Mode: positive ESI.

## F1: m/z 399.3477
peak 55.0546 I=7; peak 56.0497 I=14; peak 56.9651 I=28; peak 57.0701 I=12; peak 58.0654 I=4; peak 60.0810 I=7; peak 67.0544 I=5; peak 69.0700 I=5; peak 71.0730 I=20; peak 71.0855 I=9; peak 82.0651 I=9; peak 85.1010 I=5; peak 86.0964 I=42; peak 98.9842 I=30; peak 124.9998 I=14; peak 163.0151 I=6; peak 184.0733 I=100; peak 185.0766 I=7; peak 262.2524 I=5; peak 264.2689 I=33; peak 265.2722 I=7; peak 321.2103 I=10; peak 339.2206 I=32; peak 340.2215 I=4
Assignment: Fragments with one fitting formula: 86.0964 C5H12N+, 82.0651 C5H8N+, 71.0855 C5H11+, 57.0701 C4H9+, 56.0497 C3H6N+. Elutes at 13.6 min.

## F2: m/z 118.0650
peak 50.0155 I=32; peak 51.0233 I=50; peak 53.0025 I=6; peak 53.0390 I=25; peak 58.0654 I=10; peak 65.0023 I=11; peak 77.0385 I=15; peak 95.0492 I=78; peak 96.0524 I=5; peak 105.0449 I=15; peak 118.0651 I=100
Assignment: Assigned ions: 77.0385 C6H5+, 53.0390 C4H5+, 51.0233 C4H3+. The ion is C8H8N+. Confidence 0.99. Elutes at 13.6 min.

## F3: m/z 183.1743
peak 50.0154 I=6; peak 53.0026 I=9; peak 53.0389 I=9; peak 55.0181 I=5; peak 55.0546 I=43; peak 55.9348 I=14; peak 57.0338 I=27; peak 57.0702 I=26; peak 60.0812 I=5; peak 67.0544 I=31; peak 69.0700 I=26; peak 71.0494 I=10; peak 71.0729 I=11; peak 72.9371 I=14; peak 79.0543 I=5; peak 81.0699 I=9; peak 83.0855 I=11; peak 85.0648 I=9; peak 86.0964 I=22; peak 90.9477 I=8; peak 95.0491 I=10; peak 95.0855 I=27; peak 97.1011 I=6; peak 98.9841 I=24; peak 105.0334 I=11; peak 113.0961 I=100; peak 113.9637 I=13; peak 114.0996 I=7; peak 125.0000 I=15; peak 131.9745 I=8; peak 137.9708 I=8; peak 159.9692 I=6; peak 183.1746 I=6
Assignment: Fragments with one fitting formula: 95.0855 C7H11+, 67.0544 C5H7+, 57.0702 C4H9+, 57.0338 C3H5O+, 55.0546 C4H7+. Elutes at 13.6 min.

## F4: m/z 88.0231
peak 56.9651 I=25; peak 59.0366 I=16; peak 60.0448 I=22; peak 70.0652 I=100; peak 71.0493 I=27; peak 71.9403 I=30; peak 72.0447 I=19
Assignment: Unassigned. Elutes at 13.6 min.

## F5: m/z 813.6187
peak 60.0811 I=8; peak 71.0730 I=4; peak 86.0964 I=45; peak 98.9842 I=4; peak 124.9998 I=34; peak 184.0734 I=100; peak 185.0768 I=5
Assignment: Fragments with one fitting formula: 86.0964 C5H12N+, 60.0811 C3H10N+. Elutes at 13.6 min.

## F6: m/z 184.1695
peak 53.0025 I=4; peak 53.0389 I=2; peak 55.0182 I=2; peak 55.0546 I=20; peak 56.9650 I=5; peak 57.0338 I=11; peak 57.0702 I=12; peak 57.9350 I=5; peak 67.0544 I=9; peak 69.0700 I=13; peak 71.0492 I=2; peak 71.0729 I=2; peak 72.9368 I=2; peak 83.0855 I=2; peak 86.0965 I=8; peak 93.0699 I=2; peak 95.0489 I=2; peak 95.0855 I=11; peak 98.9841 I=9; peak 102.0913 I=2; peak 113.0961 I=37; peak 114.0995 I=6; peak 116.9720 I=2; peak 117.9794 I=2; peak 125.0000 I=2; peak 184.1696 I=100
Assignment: Assigned ions: 113.0961 C7H13O+, 55.0546 C4H7+. Ion C11H22NO+, likely [M+H]+ of C11H21NO; structure open. Confidence 0.82. Elutes at 13.6 min.

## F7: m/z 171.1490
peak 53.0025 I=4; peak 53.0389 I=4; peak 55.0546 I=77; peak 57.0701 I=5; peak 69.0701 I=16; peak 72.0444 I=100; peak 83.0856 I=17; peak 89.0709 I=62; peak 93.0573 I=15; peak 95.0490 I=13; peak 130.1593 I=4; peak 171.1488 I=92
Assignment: Assigned ions: 89.0709 C3H9N2O+, 83.0856 C6H11+, 72.0444 C3H6NO+, 55.0546 C4H7+. Tentatively 3-Cyclohexyl-1,1-dimethylurea, CN(C)C(=O)NC1CCCCC1 or a related isomer (C9H18N2O, [M+H]+). Confidence 0.54. Elutes at 13.6 min.
Candidates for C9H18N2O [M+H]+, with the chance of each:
3-Cyclohexyl-1,1-dimethylurea, CN(C)C(=O)NC1CCCCC1 (37%)
other (63%)

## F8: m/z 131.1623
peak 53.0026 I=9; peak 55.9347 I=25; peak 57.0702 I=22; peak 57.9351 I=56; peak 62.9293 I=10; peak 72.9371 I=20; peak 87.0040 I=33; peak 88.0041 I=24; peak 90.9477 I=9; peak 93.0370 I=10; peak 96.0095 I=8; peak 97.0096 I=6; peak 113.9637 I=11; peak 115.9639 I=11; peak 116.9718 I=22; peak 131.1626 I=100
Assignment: Likely inorganic or metal-containing ion. Confidence 0.80. Elutes at 13.6 min.

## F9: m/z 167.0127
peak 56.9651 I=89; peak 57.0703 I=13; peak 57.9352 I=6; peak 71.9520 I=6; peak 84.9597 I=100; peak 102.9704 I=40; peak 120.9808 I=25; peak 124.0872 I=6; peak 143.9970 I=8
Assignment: Likely inorganic or metal-containing ion. Confidence 0.80. Elutes at 13.7 min.

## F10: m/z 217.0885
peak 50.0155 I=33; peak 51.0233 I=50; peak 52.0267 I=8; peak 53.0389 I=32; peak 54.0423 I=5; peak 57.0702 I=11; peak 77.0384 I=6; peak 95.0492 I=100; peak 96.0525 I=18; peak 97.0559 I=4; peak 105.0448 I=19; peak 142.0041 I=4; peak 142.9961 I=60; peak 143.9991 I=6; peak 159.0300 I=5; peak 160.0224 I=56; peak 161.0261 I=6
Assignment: Fragments with one fitting formula: 57.0702 C4H9+, 53.0389 C4H5+, 51.0233 C4H3+. Elutes at 13.7 min.

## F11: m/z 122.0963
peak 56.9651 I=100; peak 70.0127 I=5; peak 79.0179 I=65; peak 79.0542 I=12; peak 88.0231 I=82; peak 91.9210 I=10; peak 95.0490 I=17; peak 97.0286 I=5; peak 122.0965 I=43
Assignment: The ion is C8H12N+. This scan alone may not settle the call. Much of the strong signal is not assigned to this ion. Elutes at 13.7 min.

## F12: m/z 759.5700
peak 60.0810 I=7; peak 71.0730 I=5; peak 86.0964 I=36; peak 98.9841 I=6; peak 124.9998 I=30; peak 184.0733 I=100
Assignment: Likely the lipid PC 34:2 (C42H80NO8P, [M+H]+). The selected precursor is its M+1 isotope peak. Confidence 0.78. Elutes at 13.7 min.

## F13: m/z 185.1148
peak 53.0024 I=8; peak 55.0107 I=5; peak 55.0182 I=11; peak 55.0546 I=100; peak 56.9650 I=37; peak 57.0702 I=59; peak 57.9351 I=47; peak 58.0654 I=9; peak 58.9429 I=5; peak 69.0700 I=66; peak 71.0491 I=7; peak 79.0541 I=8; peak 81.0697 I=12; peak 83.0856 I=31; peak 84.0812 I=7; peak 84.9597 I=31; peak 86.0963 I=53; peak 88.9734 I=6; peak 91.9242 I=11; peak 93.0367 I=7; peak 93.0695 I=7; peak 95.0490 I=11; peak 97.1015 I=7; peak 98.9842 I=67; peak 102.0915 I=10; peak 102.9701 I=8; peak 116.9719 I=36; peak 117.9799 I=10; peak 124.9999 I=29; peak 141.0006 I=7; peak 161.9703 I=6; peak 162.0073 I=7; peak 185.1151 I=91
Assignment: Fragments with one fitting formula: 57.0702 C4H9+. Elutes at 13.7 min.

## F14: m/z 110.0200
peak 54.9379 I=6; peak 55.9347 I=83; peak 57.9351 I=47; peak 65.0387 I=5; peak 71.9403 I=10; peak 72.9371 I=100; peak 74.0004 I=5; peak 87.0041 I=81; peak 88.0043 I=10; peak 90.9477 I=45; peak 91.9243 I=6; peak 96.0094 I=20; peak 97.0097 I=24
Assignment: Likely inorganic or metal-containing ion. Confidence 0.80. Elutes at 13.7 min.

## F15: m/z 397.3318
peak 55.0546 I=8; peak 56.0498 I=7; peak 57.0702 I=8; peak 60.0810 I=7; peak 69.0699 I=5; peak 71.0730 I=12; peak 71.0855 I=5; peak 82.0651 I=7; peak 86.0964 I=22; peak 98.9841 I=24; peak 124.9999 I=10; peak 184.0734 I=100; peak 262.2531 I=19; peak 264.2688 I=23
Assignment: Fragments with one fitting formula: 86.0964 C5H12N+, 82.0651 C5H8N+, 60.0810 C3H10N+, 57.0702 C4H9+, 55.0546 C4H7+. Elutes at 13.7 min.

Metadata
Acquired on: Q Exactive
Study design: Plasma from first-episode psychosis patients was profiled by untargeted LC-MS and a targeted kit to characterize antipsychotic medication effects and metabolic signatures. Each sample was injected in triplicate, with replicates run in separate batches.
Sample: run type: blank; method: positive mode
Study: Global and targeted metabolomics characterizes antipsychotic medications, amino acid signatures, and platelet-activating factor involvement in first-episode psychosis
